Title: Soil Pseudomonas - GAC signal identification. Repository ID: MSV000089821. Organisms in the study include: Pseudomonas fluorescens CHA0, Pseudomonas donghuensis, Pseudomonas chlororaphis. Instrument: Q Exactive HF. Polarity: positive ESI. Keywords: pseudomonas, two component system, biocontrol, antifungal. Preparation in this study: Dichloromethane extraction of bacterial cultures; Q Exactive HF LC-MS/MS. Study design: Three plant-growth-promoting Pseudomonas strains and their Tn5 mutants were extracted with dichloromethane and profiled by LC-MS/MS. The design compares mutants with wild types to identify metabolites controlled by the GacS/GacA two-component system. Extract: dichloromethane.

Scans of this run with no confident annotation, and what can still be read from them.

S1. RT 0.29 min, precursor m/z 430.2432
[216.1228, 100%] <C10H18NO4+>, [159.0651, 35%] <C7H11O4+>, [123.1169, 30%] <C9H15+>, [115.0391, 18%] <C5H7O3+>, [81.0704, 13%] <C6H9+>, [84.0812, 12%] <C5H10N+>, [102.0916, 11%] <C5H12NO+>, [99.0443, 10%] <C5H7O2+>, [430.2433, 9%] <C21H36NO8+ precursor>, [176.0915, 4%] <C7H14NO4+>, [242.1388, 4%] <C12H20NO4+>
Result: Tentatively COC(=O)CCC(=O)OCCN1C(C)(C)CC(OC(=O)CCC(=O)OC)CC1(C)C or a related isomer (C21H35NO8, [M+H]+). Likely class: Carboxylic acids and derivatives.
Chance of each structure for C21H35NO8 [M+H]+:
  COC(=O)CCC(=O)OCCN1C(C)(C)CC(OC(=O)CCC(=O)OC)CC1(C)C, p=45%
  not listed, p=55%

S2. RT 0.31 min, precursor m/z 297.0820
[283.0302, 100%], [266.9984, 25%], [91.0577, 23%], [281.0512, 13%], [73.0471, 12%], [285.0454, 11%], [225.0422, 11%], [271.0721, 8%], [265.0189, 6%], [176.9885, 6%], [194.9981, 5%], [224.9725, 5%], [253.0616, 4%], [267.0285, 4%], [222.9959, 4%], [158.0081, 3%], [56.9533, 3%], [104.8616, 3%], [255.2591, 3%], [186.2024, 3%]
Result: Likely iron adduct ion: FeC10H25O4S+.

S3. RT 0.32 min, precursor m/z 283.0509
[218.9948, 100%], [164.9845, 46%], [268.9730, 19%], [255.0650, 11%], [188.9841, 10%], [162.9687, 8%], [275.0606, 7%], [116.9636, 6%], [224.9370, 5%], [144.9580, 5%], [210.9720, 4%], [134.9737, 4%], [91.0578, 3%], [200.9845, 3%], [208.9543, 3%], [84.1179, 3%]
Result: Likely inorganic or metal-containing ion.

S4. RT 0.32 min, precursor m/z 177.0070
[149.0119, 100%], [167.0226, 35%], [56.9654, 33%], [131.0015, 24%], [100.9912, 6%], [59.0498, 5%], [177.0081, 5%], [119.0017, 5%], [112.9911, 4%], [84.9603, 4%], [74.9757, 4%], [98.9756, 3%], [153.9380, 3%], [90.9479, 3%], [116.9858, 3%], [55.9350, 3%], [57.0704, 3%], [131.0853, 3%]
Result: Likely calcium adduct ion: CaC4H9O5+.

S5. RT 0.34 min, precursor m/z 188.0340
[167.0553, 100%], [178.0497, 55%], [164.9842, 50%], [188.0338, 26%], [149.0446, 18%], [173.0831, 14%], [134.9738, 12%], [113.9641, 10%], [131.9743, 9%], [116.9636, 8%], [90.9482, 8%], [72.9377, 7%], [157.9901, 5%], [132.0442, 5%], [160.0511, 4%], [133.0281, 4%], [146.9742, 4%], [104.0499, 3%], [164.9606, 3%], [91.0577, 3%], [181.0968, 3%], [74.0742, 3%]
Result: Tentative composition C10H6NO3+. Another ion of the same compound would help confirm this. Much of the strong signal is not assigned to this ion.

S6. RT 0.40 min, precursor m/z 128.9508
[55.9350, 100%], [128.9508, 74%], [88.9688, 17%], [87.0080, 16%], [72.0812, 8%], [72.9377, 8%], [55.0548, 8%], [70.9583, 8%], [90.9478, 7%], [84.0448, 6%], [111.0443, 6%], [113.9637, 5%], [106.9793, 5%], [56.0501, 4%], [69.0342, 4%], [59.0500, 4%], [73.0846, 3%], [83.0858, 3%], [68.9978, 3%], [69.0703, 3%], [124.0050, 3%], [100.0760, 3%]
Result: Likely inorganic or metal-containing ion.

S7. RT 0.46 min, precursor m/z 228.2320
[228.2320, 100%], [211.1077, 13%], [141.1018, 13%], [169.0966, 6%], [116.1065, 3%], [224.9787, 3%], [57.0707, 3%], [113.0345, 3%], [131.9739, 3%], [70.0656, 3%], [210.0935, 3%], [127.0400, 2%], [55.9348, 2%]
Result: Tentative composition C14H30NO+. This scan alone may not settle the call.

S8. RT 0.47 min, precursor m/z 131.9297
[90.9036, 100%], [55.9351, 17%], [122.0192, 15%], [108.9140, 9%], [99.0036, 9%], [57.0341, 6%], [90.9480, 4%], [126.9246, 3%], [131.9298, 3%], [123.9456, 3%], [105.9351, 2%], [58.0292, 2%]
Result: Likely iron adduct ion: FeC2H3NCl+.

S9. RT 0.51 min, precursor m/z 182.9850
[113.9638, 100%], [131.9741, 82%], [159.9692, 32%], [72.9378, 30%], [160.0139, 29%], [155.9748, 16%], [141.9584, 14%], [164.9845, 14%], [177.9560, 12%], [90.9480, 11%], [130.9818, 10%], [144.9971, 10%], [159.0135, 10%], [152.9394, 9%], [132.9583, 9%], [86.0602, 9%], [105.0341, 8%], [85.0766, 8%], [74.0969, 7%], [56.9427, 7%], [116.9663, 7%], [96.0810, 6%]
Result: Likely inorganic or metal-containing ion.

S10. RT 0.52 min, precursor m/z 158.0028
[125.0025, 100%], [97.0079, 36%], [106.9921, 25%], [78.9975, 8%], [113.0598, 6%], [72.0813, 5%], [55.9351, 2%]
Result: No formula scored well. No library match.

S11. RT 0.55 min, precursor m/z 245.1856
[181.0970, 100%], [120.0809, 54%] <C8H10N+>, [70.0657, 53%] <C4H8N+>, [125.0710, 15%] <C6H9N2O+>, [98.0602, 14%] <C5H8NO+>, [154.0736, 13%], [74.0969, 12%] <C4H12N+>, [217.1333, 6%], [153.1025, 6%], [172.1115, 5%], [143.0862, 4%], [153.0655, 4%], [141.0163, 3%]
Result: Tentative composition C12H25N2O3+. Another ion of the same compound would help confirm this.

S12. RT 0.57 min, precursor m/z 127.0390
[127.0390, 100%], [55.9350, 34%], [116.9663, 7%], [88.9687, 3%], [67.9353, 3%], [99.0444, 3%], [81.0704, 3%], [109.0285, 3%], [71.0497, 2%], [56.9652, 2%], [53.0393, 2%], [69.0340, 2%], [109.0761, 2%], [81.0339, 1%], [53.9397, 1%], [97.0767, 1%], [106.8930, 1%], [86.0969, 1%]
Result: Tentative composition C6H7O3+. This scan alone may not settle the call.

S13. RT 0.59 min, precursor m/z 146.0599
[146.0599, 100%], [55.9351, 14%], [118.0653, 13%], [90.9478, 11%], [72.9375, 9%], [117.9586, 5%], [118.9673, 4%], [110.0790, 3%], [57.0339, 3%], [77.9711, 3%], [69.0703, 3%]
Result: Ion formula C9H8NO+; adduct and structure open.

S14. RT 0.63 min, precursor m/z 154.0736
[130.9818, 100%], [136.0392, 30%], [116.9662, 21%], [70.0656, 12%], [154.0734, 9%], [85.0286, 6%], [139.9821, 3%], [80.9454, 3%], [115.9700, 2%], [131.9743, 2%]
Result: By mass alone: 85.0286 C4H5O2+. No formula scored well. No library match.

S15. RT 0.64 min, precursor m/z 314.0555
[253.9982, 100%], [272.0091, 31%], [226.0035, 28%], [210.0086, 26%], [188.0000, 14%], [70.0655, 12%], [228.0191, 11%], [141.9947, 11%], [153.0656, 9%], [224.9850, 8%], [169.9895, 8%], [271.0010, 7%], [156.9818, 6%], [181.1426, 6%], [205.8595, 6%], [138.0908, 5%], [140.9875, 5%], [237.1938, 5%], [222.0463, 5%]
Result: Losses from the precursor: C3H6 to 272.0091. By mass alone: 153.0656 C7H9N2O2+, 70.0655 C4H8N+. Ranked ion formulas (unconfirmed): C10H12N5O5S+ (score 0.34, explains 80%). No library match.

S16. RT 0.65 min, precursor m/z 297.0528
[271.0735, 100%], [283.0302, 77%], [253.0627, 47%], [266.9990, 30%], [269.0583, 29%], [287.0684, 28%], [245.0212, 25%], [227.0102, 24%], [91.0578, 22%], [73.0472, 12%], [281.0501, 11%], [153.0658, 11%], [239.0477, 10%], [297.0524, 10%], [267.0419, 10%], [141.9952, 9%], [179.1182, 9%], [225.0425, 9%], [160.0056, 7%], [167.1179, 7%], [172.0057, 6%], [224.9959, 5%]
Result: Likely iron adduct ion: FeC11H17N2O4+.

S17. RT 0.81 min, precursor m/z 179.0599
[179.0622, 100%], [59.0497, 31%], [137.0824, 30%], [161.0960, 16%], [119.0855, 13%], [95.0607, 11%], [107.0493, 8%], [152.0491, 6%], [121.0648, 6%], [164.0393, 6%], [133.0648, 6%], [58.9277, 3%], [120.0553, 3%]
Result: Losses from the precursor: HCN to 152.0491. No formula scored well. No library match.

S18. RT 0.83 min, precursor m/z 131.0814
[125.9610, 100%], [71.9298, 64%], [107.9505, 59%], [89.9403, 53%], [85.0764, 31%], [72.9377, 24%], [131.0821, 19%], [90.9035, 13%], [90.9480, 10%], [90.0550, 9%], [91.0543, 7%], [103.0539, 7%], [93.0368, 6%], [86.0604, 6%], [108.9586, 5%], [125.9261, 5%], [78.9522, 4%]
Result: Likely formula C5H10N2O2 ([M+H]+, ion C5H11N2O2+). Much of the strong signal is not assigned to this ion.

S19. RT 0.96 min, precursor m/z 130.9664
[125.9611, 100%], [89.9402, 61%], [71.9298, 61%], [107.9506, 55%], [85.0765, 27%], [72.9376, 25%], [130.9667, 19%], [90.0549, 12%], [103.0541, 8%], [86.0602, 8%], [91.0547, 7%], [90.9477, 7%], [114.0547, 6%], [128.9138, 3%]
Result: Likely inorganic or metal-containing ion.

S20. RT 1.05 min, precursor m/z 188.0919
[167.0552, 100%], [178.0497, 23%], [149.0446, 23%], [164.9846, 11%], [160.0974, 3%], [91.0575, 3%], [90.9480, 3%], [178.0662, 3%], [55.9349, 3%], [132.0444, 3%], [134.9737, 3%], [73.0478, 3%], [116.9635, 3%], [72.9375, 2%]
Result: Likely siloxane background ion.

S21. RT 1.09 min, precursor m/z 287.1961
[74.0969, 100%] <C4H12N+>, [263.9044, 12%], [57.0703, 7%] <C4H9+>, [63.0018, 4%]
Result: Likely formula C14H26N2O4 ([M+H]+, ion C14H27N2O4+). Likely class: Carboxylic acids and derivatives.

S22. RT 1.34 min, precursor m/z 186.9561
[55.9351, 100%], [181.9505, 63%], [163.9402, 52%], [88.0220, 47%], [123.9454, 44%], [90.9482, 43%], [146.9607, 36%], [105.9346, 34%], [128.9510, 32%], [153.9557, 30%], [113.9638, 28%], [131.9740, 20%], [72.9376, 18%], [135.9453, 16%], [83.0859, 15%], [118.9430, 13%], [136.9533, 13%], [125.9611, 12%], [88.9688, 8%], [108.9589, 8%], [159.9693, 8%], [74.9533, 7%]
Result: Likely inorganic or metal-containing ion.
